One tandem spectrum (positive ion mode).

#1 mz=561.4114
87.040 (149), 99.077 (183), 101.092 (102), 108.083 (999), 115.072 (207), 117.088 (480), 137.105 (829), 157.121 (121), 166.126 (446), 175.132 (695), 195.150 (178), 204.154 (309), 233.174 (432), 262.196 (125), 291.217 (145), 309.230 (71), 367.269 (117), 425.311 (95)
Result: Tentative composition C34H57O6+. This scan alone may not settle the call. Much of the strong signal is not assigned to this ion. Retention 319 s.

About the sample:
Organism: Homo sapiens
Acquired on: maXis
Material: skin
Clinical group: healthy
Study: DrugMetabolism
Repository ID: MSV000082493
